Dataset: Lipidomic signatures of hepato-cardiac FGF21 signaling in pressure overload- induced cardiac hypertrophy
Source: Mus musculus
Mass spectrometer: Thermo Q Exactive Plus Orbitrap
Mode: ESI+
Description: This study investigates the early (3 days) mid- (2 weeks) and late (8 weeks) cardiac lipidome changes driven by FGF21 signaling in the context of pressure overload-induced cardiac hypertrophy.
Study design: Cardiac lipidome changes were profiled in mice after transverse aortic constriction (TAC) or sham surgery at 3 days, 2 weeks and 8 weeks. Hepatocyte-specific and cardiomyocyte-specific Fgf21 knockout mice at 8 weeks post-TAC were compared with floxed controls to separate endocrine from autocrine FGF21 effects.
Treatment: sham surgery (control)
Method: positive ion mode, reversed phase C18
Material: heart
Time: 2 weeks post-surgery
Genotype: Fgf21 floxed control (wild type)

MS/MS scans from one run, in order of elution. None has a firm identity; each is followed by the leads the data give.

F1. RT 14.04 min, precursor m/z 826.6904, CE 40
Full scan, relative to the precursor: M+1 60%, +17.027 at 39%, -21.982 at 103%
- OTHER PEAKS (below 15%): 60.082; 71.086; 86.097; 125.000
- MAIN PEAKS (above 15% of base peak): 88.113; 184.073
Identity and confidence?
Fragments with one fitting formula: 88.113 C5H14N+, 86.097 C5H12N+, 71.086 C5H11+. No confident formula. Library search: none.

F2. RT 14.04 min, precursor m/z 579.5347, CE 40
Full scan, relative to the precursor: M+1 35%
- OTHER PEAKS (below 15%): 69.070 [C5H9+]; 70.049; 85.102 [C6H13+]; 97.101 [C7H13+]
- MAIN PEAKS (above 15% of base peak): 57.071 [C4H9+]; 67.055 [C5H7+]; 71.086 [C5H11+]; 81.070 [C6H9+]; 95.086 [C7H11+]; 579.533 [C37H71O4+ (precursor)]
Identity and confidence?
Ion C37H71O4+, likely [M+H-H2O]+ of C37H72O5; structure open. Likely class: Glycerolipids.

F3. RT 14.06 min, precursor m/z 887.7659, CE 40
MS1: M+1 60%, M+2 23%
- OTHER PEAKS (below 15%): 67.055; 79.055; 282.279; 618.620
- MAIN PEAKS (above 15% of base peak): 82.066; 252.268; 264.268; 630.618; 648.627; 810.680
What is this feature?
Fragments with one fitting formula: 82.066 C5H8N+, 79.055 C6H7+, 67.055 C5H7+. No confident formula. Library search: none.

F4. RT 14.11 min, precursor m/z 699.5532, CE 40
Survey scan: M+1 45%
- OTHER PEAKS (below 15%): 55.055 [C4H7+]; 60.082; 67.055 [C5H7+]; 81.070 [C6H9+]; 95.086 [C7H11+]; 112.082; 225.043; 411.783
- MAIN PEAKS (above 15% of base peak): 57.071 [C4H9+]; 699.554 [C42H76NaO6+ (precursor)]
What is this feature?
Tentative composition C42H76NaO6+.

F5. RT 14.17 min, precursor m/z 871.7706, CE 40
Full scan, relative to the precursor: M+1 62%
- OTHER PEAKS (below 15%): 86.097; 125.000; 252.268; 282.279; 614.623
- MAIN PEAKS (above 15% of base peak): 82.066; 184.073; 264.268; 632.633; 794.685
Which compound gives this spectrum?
Fragments with one fitting formula: 86.097 C5H12N+, 82.066 C5H8N+. No confident formula. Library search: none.

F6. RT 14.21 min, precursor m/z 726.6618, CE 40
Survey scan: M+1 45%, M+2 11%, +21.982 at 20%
- OTHER PEAKS (below 15%): 60.082 [C3H10N+]; 71.086 [C5H11+]
- MAIN PEAKS (above 15% of base peak): 88.113 [C5H14N+]
What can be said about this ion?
Tentative composition C44H88NO6+.

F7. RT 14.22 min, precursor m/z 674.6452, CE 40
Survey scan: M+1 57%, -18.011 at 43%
- OTHER PEAKS (below 15%): 95.086 [C7H11+]; 437.217
- MAIN PEAKS (above 15% of base peak): 67.055 [C5H7+]; 82.066 [C5H8N+]; 88.113 [C5H14N+]; 102.128 [C6H16N+]; 262.252; 264.268; 292.299 [C20H38N+]; 656.635 [C44H82NO2+ (H2O lost)]
What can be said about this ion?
Composition C44H84NO3+; not identified further. A better scan would help confirm this.

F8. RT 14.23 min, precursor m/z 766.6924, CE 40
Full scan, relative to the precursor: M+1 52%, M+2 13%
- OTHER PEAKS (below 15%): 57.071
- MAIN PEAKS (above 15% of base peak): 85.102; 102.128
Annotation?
Fragments with one fitting formula: 102.128 C6H16N+, 85.102 C6H13+, 57.071 C4H9+. No confident formula. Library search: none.
